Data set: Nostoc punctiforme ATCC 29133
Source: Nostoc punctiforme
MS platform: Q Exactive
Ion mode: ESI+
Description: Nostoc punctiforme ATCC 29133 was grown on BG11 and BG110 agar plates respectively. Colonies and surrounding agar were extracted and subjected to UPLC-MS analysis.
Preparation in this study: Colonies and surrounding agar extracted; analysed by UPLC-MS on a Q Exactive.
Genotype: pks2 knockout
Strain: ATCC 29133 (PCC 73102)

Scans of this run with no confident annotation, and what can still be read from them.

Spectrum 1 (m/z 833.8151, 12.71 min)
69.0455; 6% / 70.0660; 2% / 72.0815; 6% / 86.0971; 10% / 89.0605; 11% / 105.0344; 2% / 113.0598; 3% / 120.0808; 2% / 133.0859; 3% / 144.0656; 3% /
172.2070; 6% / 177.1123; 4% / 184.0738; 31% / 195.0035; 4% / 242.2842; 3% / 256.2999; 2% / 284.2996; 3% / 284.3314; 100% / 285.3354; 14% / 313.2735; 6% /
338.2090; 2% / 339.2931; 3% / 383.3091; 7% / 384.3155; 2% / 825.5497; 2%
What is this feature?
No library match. No formula scored well. By mass alone: 172.2070 C11H26N+, 89.0605 C4H9O2+, 86.0971 C5H12N+, 72.0815 C4H10N+, 69.0455 C3H5N2+.

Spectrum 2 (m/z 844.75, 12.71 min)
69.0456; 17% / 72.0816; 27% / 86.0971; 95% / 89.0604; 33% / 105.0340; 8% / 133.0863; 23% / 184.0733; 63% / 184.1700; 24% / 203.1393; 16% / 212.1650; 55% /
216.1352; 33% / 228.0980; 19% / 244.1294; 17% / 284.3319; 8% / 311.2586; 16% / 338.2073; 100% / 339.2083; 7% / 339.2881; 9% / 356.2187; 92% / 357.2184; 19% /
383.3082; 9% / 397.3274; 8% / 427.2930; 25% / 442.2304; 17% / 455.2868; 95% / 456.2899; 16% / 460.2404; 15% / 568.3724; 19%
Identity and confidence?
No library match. No formula scored well. By mass alone: 133.0863 C6H13O3+, 89.0604 C4H9O2+, 86.0971 C5H12N+, 72.0816 C4H10N+, 69.0456 C3H5N2+.

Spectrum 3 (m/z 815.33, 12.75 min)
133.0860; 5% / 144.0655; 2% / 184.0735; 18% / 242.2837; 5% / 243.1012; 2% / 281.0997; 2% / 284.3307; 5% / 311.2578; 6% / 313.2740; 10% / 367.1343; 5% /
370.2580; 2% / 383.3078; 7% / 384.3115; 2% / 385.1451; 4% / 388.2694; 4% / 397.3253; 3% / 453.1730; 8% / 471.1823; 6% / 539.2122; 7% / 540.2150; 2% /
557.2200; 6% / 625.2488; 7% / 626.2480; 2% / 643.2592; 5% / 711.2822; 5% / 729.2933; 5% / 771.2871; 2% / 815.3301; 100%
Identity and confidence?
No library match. No formula scored well. By mass alone: 144.0655 C6H10NO3+.
